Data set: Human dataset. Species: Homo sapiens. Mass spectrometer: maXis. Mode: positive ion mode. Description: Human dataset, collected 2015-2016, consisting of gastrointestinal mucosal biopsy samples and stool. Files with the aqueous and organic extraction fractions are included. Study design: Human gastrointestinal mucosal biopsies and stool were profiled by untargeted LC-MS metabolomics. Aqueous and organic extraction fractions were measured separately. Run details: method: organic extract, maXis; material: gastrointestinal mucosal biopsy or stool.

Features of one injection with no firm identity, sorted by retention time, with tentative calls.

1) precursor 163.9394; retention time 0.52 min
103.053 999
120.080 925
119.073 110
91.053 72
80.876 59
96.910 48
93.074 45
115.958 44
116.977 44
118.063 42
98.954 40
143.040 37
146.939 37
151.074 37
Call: No confident match or formula.

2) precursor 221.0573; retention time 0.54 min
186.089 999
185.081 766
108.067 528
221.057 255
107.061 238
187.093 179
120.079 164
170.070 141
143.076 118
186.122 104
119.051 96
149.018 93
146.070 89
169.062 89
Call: C10H10ClN4+; most likely C10H9ClN4 as [M+H]+. No structure assigned. A better scan would help confirm this. Estimated probability 0.75.
Peak formulas, by exact mass: 108.067 C6H8N2+• | 146.070 C8H8N3+ (loss of C2H2ClN) | 170.070 C10H8N3+ (loss of H2ClN) | 185.081 C10H9N4+ (loss of HCl) | 186.089 C10H10N4+• | 221.057 C10H10ClN4+ precursor

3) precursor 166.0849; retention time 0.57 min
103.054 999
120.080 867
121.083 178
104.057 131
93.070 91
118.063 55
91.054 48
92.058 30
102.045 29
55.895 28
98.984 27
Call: C9H12NO2+; most likely C9H11NO2 as [M+H]+. No structure assigned. A better scan would help confirm this. Estimated probability 0.70.
Peak formulas, by exact mass: 91.054 C7H7+ (loss of C2H5NO2) | 93.070 C7H9+ (loss of C2H3NO2) | 103.054 C8H7+ (loss of CH5NO2) | 120.080 C8H10N+ (loss of CH2O2)

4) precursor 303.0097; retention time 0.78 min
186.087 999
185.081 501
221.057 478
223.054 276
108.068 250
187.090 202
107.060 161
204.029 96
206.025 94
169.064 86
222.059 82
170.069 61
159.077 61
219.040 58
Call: Mass differences fit SO3 to 223.054.

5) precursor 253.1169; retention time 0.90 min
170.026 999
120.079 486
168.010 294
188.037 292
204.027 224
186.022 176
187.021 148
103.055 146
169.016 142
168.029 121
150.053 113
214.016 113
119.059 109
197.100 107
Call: Tentative composition C12H17N2O4+. A better scan would help confirm this. Some main peaks are unassigned, so the spectrum may be mixed.

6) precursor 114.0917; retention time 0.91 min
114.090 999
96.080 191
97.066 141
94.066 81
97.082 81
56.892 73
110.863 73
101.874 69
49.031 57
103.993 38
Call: Ion formula C6H12NO+; adduct and structure open. A better scan would help confirm this.

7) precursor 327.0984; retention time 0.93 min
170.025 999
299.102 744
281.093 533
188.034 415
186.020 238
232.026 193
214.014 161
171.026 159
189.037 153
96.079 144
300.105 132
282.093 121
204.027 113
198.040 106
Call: Mass differences fit CO to 299.102, CH2O2 to 281.093.

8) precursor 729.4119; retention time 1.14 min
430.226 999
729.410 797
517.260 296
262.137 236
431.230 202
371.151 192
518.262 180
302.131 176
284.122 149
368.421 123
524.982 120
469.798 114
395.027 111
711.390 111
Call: C32H57N8O11+; most likely C32H56N8O11 as [M+H]+. No structure assigned. A better scan would help confirm this. Estimated probability 0.73.
Possible structures for C32H56N8O11 [M+H]+ (probability): CC(C)CC(NC(=O)C(N)C(C)C)C(=O)NC(CO)C(=O)N1CCCC1C(=O)NC(C)C(=O)NC(CC(=O)O)C(=O)NC(CCCCN)C(=O)O 30% | other 70%

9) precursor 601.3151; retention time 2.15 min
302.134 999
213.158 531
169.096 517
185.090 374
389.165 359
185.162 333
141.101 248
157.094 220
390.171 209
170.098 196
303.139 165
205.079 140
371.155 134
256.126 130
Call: C26H45N6O10+; most likely C26H44N6O10 as [M+H]+. No structure assigned. Class: Polypeptides. Estimated probability 0.87.
Peak formulas, by exact mass: 141.101 C7H13N2O+ | 169.096 C8H13N2O2+ | 185.090 C6H11N5O2+• | 302.134 C12H20N3O6+ | 371.155 C15H23N4O7+ | 389.165 C15H25N4O8+

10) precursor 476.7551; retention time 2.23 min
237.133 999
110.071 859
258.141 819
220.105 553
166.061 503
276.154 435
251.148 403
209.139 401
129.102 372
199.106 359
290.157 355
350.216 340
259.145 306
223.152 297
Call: Low-mass fragments fit 129.102 C6H13N2O+.

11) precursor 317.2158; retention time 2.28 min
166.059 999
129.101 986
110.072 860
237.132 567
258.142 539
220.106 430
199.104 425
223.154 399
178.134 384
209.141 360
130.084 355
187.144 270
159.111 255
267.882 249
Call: Mass differences fit C3H9N to 258.142.

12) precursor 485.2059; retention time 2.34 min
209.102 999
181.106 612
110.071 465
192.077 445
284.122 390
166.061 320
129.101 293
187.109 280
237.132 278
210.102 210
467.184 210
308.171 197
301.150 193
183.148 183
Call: Not annotated.

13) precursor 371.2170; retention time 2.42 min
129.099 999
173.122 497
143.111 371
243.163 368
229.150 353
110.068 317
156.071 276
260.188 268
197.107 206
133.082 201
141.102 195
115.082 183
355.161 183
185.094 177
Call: Low-mass fragments fit 141.102 C7H13N2O+.

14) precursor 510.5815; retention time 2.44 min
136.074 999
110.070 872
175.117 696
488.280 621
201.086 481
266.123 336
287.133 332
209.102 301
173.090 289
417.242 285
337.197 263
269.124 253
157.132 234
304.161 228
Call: Low-mass fragments fit 110.070 C5H8N3+. Commonly read as 110.070 (histidine immonium), though other structures fit.

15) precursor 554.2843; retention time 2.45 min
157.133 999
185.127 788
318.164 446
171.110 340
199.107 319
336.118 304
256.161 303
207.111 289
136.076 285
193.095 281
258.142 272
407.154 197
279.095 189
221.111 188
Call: Low-mass fragments fit 136.076 C8H10NO+. Commonly read as 136.076 (tyrosine immonium), though other structures fit.
